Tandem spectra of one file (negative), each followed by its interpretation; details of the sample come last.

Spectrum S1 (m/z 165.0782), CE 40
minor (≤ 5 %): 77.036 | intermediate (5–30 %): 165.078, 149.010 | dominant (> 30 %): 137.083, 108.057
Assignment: Tentatively 4-amino-5-formamidomethyl-2-methylpyrimidine, Cc1ncc(CNC=O)c(N)n1 (C7H10N4O, [M-H]-). Retention 0.9 min.
Peaks: m/z 108.057 C5H6N3-; m/z 137.083 C6H9N4-; m/z 165.078 C7H9N4O- precursor
Candidates for C7H10N4O [M-H]-, with the chance of each: 4-amino-5-formamidomethyl-2-methylpyrimidine, Cc1ncc(CNC=O)c(N)n1 (0.51); none of these (0.49)

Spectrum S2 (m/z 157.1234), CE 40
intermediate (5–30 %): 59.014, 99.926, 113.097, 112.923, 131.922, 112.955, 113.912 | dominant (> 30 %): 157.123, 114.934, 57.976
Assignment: Ion C9H17O2-, likely [M-H]- of C9H18O2; structure open. The spectrum may be mixed. Retention 0.9 min.

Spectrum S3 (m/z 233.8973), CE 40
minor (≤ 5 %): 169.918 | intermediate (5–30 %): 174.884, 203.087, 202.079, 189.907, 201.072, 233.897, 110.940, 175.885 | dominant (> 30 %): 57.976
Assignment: Reads as inorganic or metal-containing ion. Retention 0.9 min.

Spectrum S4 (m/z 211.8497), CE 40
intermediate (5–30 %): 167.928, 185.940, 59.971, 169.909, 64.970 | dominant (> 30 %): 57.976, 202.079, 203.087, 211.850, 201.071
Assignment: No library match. Formula: undetermined. The spectrum may be mixed. Retention 0.9 min.

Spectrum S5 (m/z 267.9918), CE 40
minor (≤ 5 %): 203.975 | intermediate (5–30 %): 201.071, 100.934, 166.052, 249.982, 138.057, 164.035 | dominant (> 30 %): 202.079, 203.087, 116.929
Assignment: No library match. Formula: undetermined. Neutral losses: H2O to 249.982. Retention 0.9 min.

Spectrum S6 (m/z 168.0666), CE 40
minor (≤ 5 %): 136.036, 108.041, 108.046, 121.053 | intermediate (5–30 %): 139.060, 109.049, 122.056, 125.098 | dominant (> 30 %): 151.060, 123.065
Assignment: Ion formula probably C8H10NO3-. Much of the strong signal is not assigned to this ion. Retention 0.9 min.

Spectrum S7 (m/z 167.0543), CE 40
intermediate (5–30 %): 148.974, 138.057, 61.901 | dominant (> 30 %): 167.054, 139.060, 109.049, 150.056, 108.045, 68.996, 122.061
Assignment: Ion formula C8H8NO3-; adduct and structure open. What was isolated is the M+1 isotope of that ion. Retention 1.0 min.

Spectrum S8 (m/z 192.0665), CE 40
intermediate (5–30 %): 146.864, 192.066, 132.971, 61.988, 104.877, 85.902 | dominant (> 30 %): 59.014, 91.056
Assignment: Ion formula probably C10H10NO3-. The spectrum may be mixed. Retention 1.0 min.
Peaks: m/z 59.014 C2H3O2-; m/z 91.056 C7H7-; m/z 192.066 C10H10NO3- precursor

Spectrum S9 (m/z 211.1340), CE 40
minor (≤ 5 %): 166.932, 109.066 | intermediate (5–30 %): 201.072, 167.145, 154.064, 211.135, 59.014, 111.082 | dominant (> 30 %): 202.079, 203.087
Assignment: Ion C12H19O3-, likely [M-H]- of C12H20O3; structure open. Much of the strong signal is not assigned to this ion. Retention 1.0 min.

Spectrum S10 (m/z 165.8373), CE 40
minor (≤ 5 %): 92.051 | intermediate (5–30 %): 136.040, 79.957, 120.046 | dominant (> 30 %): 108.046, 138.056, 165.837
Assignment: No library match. Formula: undetermined. The spectrum may be mixed. Retention 1.0 min.

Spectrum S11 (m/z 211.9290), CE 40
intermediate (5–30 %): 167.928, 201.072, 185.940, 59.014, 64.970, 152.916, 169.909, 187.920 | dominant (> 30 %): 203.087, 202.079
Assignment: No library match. Formula: undetermined. The spectrum may be mixed. Retention 1.0 min.

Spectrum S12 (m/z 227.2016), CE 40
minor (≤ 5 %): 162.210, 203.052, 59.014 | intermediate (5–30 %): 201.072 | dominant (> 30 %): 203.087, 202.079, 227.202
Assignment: Ion formula C14H27O2-; adduct and structure open. Much of the strong signal is not assigned to this ion. Retention 1.0 min.

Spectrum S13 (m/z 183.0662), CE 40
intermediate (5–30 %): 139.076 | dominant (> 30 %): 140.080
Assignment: Ion formula C9H11O4-; adduct and structure open. Much of the strong signal is not assigned to this ion. Retention 1.1 min.

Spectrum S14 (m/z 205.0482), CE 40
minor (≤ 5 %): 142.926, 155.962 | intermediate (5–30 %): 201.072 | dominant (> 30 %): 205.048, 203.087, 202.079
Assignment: Ion formula C9H10NaO4-; adduct and structure open. This ion alone may not settle the call. Much of the strong signal is not assigned to this ion. Retention 1.1 min.

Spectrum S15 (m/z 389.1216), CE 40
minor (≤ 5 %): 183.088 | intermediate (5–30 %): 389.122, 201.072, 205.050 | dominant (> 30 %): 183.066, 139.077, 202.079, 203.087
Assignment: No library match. Formula: undetermined. Retention 1.1 min.

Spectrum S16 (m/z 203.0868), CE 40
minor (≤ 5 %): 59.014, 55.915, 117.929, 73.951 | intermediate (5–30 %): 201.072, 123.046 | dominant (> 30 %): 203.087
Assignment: Ion formula C16H11-; adduct and structure open. May be an in-source fragment. Retention 1.1 min.

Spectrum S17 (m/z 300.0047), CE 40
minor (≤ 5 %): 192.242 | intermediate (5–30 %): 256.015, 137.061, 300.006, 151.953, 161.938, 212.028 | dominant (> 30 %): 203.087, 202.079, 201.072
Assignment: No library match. Formula: undetermined. Neutral losses: CO2 to 256.015. Retention 1.1 min.

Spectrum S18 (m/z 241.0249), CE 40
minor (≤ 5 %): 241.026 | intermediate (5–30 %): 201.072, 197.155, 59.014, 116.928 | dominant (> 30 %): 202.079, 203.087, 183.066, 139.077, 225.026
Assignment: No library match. Formula: undetermined. The spectrum may be mixed. Retention 1.1 min.

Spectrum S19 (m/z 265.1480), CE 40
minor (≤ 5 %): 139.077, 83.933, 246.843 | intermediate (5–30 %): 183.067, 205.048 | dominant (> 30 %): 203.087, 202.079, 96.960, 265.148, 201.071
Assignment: Ion formula C12H25O4S-; adduct and structure open. Much of the strong signal is not assigned to this ion. The spectrum may be mixed. Retention 1.1 min.

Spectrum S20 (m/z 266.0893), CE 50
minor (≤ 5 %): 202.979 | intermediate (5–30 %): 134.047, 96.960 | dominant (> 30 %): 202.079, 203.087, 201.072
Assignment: Ion formula probably C10H12N5O4-. Much of the strong signal is not assigned to this ion. Retention 1.2 min.

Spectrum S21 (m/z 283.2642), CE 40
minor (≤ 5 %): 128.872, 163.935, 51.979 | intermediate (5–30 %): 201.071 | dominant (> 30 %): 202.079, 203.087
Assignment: Ion formula C18H35O2-; adduct and structure open. Much of the strong signal is not assigned to this ion. Retention 1.2 min.

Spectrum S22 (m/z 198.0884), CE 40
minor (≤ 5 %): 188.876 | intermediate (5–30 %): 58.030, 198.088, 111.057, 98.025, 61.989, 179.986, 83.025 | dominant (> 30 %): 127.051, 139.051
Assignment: Ion formula probably C8H12N3O3-. This scan alone may not settle the call. Retention 1.3 min.
Peaks: m/z 58.030 C2H4NO-; m/z 83.025 C3H3N2O-; m/z 98.025 C4H4NO2-; m/z 111.057 C5H7N2O-; m/z 127.051 C5H7N2O2-; m/z 139.051 C6H7N2O2-; m/z 198.088 C8H12N3O3- precursor

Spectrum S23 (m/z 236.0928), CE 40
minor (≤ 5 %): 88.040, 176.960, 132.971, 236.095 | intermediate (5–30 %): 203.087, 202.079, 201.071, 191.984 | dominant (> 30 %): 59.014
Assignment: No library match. Ranked ion formulas (unconfirmed): C12H14NO4- 0.87. The first would be C12H15NO4 as [M-H]-. If C12H14NO4-: main product ions: 88.040 C3H6NO2-, 59.014 C2H3O2-. The spectrum may be mixed. Retention 1.3 min.

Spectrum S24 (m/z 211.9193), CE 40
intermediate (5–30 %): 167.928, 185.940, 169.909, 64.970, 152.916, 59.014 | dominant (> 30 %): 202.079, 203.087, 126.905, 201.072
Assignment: Reads as inorganic or metal-containing ion. The spectrum may be mixed. Retention 1.3 min.

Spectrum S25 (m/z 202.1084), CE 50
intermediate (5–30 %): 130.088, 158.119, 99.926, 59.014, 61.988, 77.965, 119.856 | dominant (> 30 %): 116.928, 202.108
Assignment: Ion formula probably C9H16NO4-. This scan alone may not settle the call. Retention 1.4 min.

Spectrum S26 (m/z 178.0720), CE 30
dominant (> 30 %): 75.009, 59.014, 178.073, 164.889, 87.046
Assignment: Ion C6H12NO5-, likely [M-H]- of C6H13NO5; structure open. The spectrum may be mixed. Retention 1.4 min.
Peaks: m/z 59.014 C2H3O2-; m/z 75.009 C2H3O3-; m/z 87.046 C4H7O2-; m/z 178.073 C6H12NO5- precursor
Candidates for C6H13NO5 [M-H]-, with the chance of each: (2-amino-1,3-dihydroxy-2-methylpropyl) 2-hydroxyacetate, CC(N)(CO)C(O)OC(=O)CO (0.08); Kanosamine, NC(C(O)C=O)C(O)C(O)CO (0.05); 6-amino-2,3,5-trihydroxyhexanoic acid, NCC(O)CC(O)C(O)C(=O)O (0.04); none of these (0.83)

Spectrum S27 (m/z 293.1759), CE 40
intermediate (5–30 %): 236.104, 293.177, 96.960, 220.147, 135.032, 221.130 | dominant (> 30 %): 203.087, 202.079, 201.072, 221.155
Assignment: Ion formula probably C17H25O4-. Much of the strong signal is not assigned to this ion. Retention 1.4 min.

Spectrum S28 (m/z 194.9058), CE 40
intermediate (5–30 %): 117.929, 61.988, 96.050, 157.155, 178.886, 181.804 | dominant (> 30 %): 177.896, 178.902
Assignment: Reads as inorganic or metal-containing ion. Retention 1.4 min.

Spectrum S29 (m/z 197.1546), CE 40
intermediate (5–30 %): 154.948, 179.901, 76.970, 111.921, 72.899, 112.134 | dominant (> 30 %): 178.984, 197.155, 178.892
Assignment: Ion formula probably C12H21O2-. Much of the strong signal is not assigned to this ion. The spectrum may be mixed. Retention 1.4 min.

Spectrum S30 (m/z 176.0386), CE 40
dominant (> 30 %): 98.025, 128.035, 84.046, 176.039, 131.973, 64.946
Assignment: [M-H]- of C6H11NO3S; a weak lead is N-formyl-l-methionine, CSCCC(NC=O)C(=O)O or something close to it. Likely class: Carboxylic acids and derivatives. Retention 1.5 min.
Peaks: m/z 84.046 C4H6NO-; m/z 98.025 C4H4NO2-; m/z 128.035 C5H6NO3-; m/z 176.039 C6H10NO3S- precursor
Candidates for C6H11NO3S [M-H]-, with the chance of each: N-formyl-l-methionine, CSCCC(NC=O)C(=O)O (0.48); none of these (0.52)

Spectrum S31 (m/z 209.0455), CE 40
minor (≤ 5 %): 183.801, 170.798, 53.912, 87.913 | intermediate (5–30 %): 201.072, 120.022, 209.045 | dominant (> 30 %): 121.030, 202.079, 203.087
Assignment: Ion C10H9O5-, likely [M-H]- of C10H10O5; structure open. The spectrum may be mixed. Retention 1.5 min.

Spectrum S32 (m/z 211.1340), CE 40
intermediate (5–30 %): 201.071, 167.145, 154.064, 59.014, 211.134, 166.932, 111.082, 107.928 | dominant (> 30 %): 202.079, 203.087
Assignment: Ion C12H19O3-, likely [M-H]- of C12H20O3; structure open. Much of the strong signal is not assigned to this ion. Retention 1.5 min.

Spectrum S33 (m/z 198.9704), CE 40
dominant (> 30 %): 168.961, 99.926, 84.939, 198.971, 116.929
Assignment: Reads as inorganic or metal-containing ion. Retention 1.5 min.

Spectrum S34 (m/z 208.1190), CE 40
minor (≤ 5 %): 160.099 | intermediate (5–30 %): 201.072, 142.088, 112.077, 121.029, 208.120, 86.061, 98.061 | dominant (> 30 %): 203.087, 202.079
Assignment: Ion formula probably C8H18NO5-. Much of the strong signal is not assigned to this ion. Retention 1.5 min.

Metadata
Mass spectrometer: Thermo Orbitrap Exploris 120
Run type: pooled QC
This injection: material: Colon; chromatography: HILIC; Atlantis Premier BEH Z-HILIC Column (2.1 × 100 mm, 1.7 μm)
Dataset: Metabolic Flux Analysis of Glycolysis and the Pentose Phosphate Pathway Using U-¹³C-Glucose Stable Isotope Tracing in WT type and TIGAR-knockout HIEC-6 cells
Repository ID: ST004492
